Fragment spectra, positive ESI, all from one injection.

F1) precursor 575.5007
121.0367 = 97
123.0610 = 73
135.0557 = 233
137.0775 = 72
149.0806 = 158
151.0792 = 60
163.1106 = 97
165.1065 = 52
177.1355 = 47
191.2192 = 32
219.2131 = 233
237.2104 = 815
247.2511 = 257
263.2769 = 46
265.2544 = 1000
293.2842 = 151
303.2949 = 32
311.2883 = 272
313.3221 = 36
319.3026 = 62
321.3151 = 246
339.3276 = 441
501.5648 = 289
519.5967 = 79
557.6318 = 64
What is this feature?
Ion formula probably C37H67O4+. This scan alone may not settle the call. RT = 70.5 min

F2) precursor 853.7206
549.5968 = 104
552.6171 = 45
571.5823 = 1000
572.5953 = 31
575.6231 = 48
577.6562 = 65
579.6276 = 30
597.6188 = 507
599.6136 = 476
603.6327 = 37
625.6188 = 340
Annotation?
C53H98NaO6+; most likely C53H98O6 as [M+Na]+. No structure assigned. Class: Glycerolipids. This scan alone may not settle the call. (p = 0.88). RT = 70.5 min.
Fragment ions: 549.5968 = C38H77O+ | 571.5823 = C40H75O+ | 597.6188 = C39H81O3+ | 599.6136 = C42H79O+

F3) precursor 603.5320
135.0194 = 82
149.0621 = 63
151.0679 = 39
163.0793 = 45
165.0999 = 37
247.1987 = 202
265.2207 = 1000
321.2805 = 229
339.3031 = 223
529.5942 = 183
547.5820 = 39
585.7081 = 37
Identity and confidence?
Ion formula C39H71O4+; adduct and structure open. This scan alone may not settle the call. RT = 70.5 min

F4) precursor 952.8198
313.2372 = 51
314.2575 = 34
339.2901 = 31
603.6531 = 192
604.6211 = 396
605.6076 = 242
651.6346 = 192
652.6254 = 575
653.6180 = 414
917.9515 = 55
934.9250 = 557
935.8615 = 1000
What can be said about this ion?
Ion formula probably C61H108NO6+. The selected precursor is its M+2 isotope peak. RT = 70.6 min

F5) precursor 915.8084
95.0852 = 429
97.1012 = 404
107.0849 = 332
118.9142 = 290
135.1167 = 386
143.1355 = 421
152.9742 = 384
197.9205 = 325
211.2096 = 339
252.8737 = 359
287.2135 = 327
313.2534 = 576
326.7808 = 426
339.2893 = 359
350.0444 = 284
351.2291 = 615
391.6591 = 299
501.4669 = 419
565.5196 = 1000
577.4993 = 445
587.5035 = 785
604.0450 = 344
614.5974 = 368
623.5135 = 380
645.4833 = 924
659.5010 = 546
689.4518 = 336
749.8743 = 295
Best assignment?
Ion formula probably C57H107N2O6+. This ion alone may not settle the call. RT = 70.6 min

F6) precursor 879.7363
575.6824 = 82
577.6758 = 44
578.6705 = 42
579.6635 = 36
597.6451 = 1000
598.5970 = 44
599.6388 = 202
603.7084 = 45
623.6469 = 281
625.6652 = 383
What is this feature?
Ion formula C55H100NaO6+; adduct and structure open. This scan alone may not settle the call. RT = 70.7 min

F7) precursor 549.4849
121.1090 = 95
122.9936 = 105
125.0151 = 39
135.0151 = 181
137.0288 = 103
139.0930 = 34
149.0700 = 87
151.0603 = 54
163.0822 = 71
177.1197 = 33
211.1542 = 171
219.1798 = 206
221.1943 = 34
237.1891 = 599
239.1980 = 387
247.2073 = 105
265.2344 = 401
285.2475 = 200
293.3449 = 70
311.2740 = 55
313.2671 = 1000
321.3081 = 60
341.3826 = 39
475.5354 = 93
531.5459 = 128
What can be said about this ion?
Ion formula C35H65O4+; adduct and structure open. This scan alone may not settle the call. RT = 70.7 min

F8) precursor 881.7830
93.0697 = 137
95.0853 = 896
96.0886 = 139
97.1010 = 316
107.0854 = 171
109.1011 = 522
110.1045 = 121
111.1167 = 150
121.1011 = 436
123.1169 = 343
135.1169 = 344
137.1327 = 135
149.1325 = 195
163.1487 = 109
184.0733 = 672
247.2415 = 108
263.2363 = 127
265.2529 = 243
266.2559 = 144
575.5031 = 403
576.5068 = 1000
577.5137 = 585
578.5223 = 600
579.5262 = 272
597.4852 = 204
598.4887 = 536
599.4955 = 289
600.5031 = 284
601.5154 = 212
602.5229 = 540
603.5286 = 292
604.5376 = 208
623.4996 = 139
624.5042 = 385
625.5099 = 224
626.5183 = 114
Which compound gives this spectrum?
Low-mass fragments fit 163.1487 C12H19+, 149.1325 C11H17+, 137.1327 C10H17+, 135.1169 C10H15+, 123.1169 C9H15+, 121.1011 C9H13+, 111.1167 C8H15+, 109.1011 C8H13+, 107.0854 C8H11+, 97.1010 C7H13+, 95.0853 C7H11+, 93.0697 C7H9+. No confident formula. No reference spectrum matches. RT = 70.8 min

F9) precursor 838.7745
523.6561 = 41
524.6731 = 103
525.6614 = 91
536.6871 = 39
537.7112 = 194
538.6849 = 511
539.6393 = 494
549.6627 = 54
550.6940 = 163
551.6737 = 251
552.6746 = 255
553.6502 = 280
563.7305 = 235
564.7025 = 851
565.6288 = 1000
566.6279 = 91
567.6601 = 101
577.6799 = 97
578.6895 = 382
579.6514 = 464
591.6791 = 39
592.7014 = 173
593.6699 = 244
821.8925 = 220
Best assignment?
Ion formula probably C52H102NO6+. The selected precursor is its M+2 isotope peak. RT = 70.8 min

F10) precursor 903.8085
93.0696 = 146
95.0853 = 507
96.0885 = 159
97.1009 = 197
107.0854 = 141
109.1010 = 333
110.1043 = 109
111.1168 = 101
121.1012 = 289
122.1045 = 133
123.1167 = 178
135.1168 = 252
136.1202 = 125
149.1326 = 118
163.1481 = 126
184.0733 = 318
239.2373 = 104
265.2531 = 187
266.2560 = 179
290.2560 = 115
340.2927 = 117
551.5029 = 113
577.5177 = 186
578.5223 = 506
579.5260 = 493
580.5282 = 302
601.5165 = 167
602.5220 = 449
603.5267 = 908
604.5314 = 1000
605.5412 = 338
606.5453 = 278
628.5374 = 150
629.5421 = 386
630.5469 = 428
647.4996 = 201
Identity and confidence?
Low-mass fragments fit 163.1481 C12H19+, 149.1326 C11H17+, 135.1168 C10H15+, 123.1167 C9H15+, 121.1012 C9H13+, 111.1168 C8H15+, 109.1010 C8H13+, 107.0854 C8H11+, 97.1009 C7H13+, 95.0853 C7H11+, 93.0696 C7H9+. No confident formula. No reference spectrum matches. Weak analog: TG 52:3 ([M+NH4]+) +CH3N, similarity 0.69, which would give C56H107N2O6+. RT = 70.9 min

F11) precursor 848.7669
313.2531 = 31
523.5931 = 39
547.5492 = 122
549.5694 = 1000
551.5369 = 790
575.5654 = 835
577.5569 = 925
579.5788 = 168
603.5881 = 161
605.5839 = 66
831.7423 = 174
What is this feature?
Ion formula probably C53H102NO6+. RT = 70.9 min

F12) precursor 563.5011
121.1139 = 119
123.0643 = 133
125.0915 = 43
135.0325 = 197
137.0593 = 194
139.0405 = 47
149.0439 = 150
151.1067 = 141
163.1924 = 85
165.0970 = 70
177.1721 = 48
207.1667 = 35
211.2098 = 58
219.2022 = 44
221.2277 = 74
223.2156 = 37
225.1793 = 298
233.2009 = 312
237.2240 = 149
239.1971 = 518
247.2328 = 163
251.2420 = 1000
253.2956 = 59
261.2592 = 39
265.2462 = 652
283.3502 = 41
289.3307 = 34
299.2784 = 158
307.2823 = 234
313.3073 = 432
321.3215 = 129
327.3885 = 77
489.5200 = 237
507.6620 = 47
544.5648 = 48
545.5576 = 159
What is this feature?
Ion formula probably C36H67O4+. This scan alone may not settle the call. RT = 70.9 min

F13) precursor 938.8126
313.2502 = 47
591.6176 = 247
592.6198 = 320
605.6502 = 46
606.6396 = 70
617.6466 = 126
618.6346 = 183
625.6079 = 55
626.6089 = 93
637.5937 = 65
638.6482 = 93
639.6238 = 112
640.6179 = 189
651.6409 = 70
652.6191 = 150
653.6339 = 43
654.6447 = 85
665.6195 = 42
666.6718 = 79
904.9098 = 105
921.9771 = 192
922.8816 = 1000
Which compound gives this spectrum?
Ion formula probably C60H108NO6+. RT = 71.0 min

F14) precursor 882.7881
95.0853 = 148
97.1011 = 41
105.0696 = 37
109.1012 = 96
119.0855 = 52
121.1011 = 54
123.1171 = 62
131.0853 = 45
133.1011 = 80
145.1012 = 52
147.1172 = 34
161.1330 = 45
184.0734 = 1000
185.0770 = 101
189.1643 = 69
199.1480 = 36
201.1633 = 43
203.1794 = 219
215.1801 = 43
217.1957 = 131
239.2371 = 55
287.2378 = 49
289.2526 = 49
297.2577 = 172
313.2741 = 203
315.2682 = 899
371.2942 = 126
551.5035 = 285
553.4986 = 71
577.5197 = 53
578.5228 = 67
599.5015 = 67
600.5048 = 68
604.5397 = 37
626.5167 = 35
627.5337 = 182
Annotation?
Low-mass fragments fit 145.1012 C11H13+, 133.1011 C10H13+, 123.1171 C9H15+, 121.1011 C9H13+, 119.0855 C9H11+, 109.1012 C8H13+, 95.0853 C7H11+. No confident formula. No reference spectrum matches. RT = 71.1 min

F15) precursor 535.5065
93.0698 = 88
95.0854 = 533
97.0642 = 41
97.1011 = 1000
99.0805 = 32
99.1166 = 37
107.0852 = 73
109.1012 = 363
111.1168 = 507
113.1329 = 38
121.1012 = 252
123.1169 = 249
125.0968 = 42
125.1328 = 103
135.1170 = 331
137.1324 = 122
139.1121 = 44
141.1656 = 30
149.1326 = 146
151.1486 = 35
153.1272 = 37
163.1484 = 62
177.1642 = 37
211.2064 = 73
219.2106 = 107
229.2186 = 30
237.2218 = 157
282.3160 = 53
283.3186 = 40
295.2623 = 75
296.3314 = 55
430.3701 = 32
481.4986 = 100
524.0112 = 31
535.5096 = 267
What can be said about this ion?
Ion formula probably C35H67O3+. (p = 0.58). RT = 71.1 min.
Fragment ions: 93.0698 = C7H9+ | 95.0854 = C7H11+ | 97.0642 = C6H9O+ | 97.1011 = C7H13+ | 107.0852 = C8H11+ | 109.1012 = C8H13+ | 111.1168 = C8H15+ | 121.1012 = C9H13+ | 123.1169 = C9H15+ | 125.0968 = C8H13O+ | 125.1328 = C9H17+ | 135.1170 = C10H15+ | 137.1324 = C10H17+ | 139.1121 = C9H15O+ | 149.1326 = C11H17+ | 163.1484 = C12H19+ | 211.2064 = C14H27O+ | 219.2106 = C16H27+ | 237.2218 = C16H29O+ | 295.2623 = C19H35O2+ | 481.4986 = C32H65O2+ loss of C3H2O | 535.5096 = C35H67O3+ precursor

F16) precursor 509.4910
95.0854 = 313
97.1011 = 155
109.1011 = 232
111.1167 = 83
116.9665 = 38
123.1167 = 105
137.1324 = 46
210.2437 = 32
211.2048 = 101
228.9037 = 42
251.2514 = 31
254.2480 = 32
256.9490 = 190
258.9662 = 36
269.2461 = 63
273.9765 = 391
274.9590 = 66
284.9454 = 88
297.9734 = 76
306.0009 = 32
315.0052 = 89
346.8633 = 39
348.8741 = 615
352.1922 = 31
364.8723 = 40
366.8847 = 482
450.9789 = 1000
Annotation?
Low-mass fragments fit 123.1167 C9H15+, 111.1167 C8H15+, 109.1011 C8H13+, 97.1011 C7H13+, 95.0854 C7H11+. No confident formula. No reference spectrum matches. RT = 71.1 min

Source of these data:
Organism: Homo sapiens
Instrument: LTQ Orbitrap Velos
Sample: time: 7 hours; method: lipidomics, positive mode; treatment: mock infection; material: Calu-3 2B4 cells
Dataset: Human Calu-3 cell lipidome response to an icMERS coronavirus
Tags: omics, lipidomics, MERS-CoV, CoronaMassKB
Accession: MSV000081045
